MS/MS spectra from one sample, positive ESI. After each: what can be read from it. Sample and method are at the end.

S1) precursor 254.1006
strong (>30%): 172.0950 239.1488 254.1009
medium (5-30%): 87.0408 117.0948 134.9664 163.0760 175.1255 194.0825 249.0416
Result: Ion formula probably C10H17NNaO5+. This scan alone may not settle the call. Observed at 3.9 min.

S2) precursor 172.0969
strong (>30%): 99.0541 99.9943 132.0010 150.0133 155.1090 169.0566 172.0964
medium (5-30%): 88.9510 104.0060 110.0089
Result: Ion formula probably C8H14NO3+. This scan alone may not settle the call. Much of the strong signal is not assigned to this ion. Observed at 3.9 min.

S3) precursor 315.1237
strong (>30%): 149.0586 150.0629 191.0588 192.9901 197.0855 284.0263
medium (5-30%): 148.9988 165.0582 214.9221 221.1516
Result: Ion formula probably C18H19O5+. This scan alone may not settle the call. Much of the strong signal is not assigned to this ion. Observed at 3.9 min.

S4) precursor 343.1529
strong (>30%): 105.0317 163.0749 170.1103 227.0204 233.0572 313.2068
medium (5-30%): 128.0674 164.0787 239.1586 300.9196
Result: Composition C20H23O5+; not identified further. This scan alone may not settle the call. Much of the strong signal is not assigned to this ion. Observed at 4.0 min.

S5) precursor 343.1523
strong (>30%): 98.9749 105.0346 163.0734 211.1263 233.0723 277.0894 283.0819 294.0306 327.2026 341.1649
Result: Composition C20H23O5+; not identified further. This scan alone may not settle the call. Much of the strong signal is not assigned to this ion. Observed at 4.0 min.

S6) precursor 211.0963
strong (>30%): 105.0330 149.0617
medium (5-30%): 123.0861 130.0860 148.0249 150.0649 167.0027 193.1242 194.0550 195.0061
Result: Ion formula probably C11H15O4+. This scan alone may not settle the call. Much of the strong signal is not assigned to this ion. Observed at 4.1 min.

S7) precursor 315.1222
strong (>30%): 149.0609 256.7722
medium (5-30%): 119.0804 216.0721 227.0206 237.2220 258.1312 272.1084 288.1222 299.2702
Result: Ion formula probably C18H19O5+. This scan alone may not settle the call. Much of the strong signal is not assigned to this ion. Observed at 4.1 min.

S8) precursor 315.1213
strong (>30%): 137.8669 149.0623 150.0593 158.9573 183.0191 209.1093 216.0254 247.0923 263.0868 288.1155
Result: Ion formula probably C18H19O5+. This scan alone may not settle the call. Much of the strong signal is not assigned to this ion. Observed at 4.1 min.

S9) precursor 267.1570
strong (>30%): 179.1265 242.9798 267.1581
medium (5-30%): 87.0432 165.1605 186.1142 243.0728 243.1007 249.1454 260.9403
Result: Ion formula probably C15H23O4+. This scan alone may not settle the call. Much of the strong signal is not assigned to this ion. Observed at 4.2 min.

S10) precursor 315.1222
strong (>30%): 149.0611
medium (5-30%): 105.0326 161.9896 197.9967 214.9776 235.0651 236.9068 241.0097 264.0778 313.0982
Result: Tentatively Diethylene glycol dibenzoate, O=C(OCCOCCOC(=O)c1ccccc1)c1ccccc1 or a related isomer (C18H18O5, [M+H]+). Observed at 4.2 min.

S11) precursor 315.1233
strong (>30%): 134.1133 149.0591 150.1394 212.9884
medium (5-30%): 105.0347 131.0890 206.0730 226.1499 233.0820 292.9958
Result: Ion formula probably C18H19O5+. Much of the strong signal is not assigned to this ion. Observed at 4.3 min.

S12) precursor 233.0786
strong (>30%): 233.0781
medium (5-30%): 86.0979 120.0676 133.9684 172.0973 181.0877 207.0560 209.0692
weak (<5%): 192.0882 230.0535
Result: No confident match or formula. Observed at 4.3 min.

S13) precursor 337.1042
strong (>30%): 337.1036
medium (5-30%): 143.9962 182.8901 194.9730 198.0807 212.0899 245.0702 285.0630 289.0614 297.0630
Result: Ion formula probably C18H18NaO5+. Another ion of the same compound would help confirm this. Observed at 4.3 min.

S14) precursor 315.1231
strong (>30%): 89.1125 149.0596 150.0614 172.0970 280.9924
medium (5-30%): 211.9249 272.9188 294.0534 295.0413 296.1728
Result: Ion formula probably C18H19O5+. Much of the strong signal is not assigned to this ion. Observed at 4.3 min.

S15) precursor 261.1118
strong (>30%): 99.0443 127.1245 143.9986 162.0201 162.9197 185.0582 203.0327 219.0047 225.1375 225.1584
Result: Composition C13H18NaO4+; not identified further. Another ion of the same compound would help confirm this. Observed at 4.3 min.

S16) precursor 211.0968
strong (>30%): 105.0328 [C7H5O+] 149.0594 [C9H9O2+]
medium (5-30%): 125.9882 146.0313 148.0274 150.0628 152.1510 167.0105 199.1595 206.9845
Result: Ion formula probably C11H15O4+. Observed at 4.3 min.
Candidates for C11H14O4 [M+H]+, with the chance of each: 2-(2-Hydroxyethoxy)ethyl benzoate, O=C(OCCOCCO)c1ccccc1, p=0.37; none of these, p=0.63

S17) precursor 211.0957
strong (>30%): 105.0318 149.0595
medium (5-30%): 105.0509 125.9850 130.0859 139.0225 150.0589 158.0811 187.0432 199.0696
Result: Ion formula probably C11H15O4+. This scan alone may not settle the call. Much of the strong signal is not assigned to this ion. Observed at 4.4 min.

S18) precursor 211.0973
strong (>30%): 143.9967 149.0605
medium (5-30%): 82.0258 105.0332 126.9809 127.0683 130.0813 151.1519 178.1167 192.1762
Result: Ion formula probably C11H15O4+. Much of the strong signal is not assigned to this ion. Observed at 4.4 min.

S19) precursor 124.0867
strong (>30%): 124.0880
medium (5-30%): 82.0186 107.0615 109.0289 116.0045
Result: Ion C6H10N3+, likely [M+H]+ of C6H9N3; structure open. Observed at 4.4 min.

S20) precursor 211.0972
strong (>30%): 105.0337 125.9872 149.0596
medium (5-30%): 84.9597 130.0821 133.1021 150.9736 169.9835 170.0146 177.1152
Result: Ion C11H15O4+, likely [M+H]+ of C11H14O4; structure open. Much of the strong signal is not assigned to this ion. Observed at 4.4 min.

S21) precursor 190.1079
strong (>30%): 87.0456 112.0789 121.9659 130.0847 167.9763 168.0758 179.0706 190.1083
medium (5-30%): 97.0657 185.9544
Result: Ion formula probably C8H16NO4+. Much of the strong signal is not assigned to this ion. Observed at 4.4 min.

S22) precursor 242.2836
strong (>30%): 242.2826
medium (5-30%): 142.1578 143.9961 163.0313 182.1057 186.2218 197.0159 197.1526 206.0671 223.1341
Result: Ion formula probably C16H36N+. Observed at 4.5 min.

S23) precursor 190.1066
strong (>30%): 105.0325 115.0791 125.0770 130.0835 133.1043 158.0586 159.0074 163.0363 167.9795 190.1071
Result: Ion formula probably C8H16NO4+. This scan alone may not settle the call. Much of the strong signal is not assigned to this ion. Observed at 4.5 min.

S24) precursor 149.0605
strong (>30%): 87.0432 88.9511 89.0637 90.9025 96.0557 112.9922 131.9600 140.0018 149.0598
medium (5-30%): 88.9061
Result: Ion formula probably C9H9O2+. This scan alone may not settle the call. Much of the strong signal is not assigned to this ion. Observed at 4.6 min.

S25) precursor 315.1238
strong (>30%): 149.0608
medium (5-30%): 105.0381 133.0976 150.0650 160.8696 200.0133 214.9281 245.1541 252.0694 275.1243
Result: Ion formula probably C18H19O5+. This scan alone may not settle the call. Much of the strong signal is not assigned to this ion. Observed at 4.6 min.

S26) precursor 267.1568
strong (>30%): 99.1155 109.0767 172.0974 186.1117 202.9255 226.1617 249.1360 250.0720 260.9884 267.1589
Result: Low-mass fragments fit 109.0767 C6H9N2+, 99.1155 C7H15+. Observed at 4.7 min.

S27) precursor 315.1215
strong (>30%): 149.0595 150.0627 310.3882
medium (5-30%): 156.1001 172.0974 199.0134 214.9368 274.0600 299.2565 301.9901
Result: Ion formula probably C18H19O5+. This scan alone may not settle the call. Much of the strong signal is not assigned to this ion. Observed at 4.7 min.

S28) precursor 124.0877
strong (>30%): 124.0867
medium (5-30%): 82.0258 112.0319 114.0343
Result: Ion formula probably C6H10N3+. This scan alone may not settle the call. Observed at 4.8 min.

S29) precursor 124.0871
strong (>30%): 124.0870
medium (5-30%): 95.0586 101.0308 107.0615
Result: Ion C6H10N3+, likely [M+H]+ of C6H9N3; structure open. Observed at 4.9 min.

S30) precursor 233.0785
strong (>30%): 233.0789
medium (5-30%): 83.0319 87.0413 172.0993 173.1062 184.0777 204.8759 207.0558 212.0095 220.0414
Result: Ion formula probably C11H14NaO4+. Another ion of the same compound would help confirm this. Observed at 4.9 min.

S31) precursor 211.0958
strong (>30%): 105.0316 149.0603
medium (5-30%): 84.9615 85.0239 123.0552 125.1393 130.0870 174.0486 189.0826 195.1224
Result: Ion formula probably C11H15O4+. This scan alone may not settle the call. Much of the strong signal is not assigned to this ion. Observed at 4.9 min.

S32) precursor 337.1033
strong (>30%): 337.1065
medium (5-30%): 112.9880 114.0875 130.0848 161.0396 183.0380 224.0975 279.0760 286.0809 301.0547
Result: Ion formula probably C18H18NaO5+. Another ion of the same compound would help confirm this. Observed at 5.0 min.

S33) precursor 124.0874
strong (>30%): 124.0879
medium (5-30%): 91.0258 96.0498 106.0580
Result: Composition C6H10N3+; not identified further. This scan alone may not settle the call. Observed at 5.0 min.

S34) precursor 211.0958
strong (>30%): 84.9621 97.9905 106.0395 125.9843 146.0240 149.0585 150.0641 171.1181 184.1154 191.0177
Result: Ion formula probably C11H15O4+. This scan alone may not settle the call. Much of the strong signal is not assigned to this ion. Observed at 5.0 min.

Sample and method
Source: Homo sapiens
MS platform: maXis (Bruker Daltonics maXis series)
Preparation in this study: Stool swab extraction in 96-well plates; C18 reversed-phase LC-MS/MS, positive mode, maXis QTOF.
This injection: material: human stool
Study: High/Low Biomass Swab/Extraction Study - C18-LC-MS/MS - Positive polarity
Tags: HighBiomass, LowBiomass
